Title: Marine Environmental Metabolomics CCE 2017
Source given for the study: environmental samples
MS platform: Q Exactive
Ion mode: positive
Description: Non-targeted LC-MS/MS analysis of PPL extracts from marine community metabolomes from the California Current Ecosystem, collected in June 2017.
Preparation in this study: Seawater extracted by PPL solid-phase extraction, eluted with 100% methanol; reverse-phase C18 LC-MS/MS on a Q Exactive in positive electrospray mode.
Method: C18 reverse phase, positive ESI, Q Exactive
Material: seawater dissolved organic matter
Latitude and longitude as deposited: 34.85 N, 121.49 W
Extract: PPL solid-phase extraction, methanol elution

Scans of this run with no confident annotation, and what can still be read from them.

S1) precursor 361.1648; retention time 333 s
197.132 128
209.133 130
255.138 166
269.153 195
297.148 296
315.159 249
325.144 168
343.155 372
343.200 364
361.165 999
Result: Unassigned.

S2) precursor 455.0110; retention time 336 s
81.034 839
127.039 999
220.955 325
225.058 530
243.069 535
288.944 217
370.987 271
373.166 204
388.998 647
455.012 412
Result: Fragments with one fitting formula: 127.039 C6H7O3+, 81.034 C5H5O+.

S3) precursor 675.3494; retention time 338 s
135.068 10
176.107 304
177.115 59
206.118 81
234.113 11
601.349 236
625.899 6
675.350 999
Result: No annotation.

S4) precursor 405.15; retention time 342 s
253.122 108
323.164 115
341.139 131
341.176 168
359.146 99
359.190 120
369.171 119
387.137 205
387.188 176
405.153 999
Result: Reads as metal adduct ion.

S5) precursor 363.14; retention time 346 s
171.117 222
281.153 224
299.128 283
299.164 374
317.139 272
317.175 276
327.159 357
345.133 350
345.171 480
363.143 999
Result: Fragments with one fitting formula: 171.117 C13H15+.

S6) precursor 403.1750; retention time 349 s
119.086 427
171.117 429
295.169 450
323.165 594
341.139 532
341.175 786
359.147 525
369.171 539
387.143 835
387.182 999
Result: Reads as metal adduct ion.

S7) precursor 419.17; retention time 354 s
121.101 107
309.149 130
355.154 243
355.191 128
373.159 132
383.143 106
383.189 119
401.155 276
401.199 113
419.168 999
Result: Fragments with one fitting formula: 121.101 C9H13+.

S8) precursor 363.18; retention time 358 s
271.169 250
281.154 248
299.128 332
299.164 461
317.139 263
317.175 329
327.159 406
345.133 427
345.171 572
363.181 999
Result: Unknown.

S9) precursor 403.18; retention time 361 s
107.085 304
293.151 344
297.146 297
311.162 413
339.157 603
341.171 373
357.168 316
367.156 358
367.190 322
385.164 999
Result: Fragments with one fitting formula: 107.085 C8H11+.

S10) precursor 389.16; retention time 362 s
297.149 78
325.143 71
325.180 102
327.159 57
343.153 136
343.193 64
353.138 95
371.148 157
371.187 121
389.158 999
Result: Unknown.

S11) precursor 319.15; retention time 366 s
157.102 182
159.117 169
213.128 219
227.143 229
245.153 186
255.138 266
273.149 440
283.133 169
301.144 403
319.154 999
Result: Fragments with one fitting formula: 159.117 C12H15+.

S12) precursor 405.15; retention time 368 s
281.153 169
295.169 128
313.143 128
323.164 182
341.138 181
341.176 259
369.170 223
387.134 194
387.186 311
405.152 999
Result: Reads as metal adduct ion.

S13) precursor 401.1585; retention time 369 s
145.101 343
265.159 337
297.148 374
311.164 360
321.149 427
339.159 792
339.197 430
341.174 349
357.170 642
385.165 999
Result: No confident match or formula.

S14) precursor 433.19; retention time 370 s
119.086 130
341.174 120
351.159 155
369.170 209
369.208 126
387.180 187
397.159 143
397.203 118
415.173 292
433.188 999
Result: Fragments with one fitting formula: 119.086 C9H11+.

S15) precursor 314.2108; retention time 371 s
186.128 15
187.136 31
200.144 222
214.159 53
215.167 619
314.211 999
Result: Unassigned.

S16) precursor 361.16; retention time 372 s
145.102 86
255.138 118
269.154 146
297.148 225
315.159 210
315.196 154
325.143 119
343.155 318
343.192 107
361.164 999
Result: No confident match or formula.

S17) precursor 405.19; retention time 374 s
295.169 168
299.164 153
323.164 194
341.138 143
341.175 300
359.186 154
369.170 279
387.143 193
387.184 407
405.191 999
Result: Not annotated.

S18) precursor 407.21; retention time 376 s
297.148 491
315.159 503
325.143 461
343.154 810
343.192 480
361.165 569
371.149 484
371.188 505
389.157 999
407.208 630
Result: Not annotated.

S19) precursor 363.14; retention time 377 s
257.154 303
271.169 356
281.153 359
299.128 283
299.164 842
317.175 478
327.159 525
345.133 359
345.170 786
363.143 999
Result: Unassigned.

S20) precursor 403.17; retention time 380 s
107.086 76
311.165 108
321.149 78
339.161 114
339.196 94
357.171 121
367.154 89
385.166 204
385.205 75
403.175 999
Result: Fragments with one fitting formula: 107.086 C8H11+.

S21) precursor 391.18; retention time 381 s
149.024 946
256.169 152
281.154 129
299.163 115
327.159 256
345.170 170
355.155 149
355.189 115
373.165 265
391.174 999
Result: Reads as calcium adduct ion (CaC17H34NO4Cl+).

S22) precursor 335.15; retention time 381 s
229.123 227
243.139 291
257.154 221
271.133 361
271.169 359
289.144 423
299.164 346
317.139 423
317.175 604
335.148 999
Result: Unassigned.

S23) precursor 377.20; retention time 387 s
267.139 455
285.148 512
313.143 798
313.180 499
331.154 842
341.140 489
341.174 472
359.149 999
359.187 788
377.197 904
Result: Unassigned.

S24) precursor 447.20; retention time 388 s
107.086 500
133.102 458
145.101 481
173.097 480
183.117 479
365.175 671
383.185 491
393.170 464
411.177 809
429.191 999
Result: Fragments with one fitting formula: 133.102 C10H13+, 107.086 C8H11+.

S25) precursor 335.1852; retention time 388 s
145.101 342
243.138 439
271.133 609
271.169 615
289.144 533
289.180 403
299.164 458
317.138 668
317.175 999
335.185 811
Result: Not annotated.

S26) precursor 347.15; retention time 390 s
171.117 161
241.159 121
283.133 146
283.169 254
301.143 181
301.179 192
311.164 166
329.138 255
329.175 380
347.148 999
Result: Fragments with one fitting formula: 171.117 C13H15+.

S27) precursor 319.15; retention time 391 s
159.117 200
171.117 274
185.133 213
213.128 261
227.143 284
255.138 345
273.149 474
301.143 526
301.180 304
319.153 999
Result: Fragments with one fitting formula: 159.117 C12H15+.

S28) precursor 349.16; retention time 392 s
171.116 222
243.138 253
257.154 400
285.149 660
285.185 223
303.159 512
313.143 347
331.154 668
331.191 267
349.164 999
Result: Reads as calcium adduct ion (CaC14H31NO4S+).

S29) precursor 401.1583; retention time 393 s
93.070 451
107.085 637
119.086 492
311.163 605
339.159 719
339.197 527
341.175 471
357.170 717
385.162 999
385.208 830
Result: Fragments with one fitting formula: 119.086 C9H11+, 107.085 C8H11+, 93.070 C7H9+.

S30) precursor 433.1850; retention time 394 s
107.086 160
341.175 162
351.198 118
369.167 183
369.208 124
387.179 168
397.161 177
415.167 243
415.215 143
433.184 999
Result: Fragments with one fitting formula: 107.086 C8H11+.
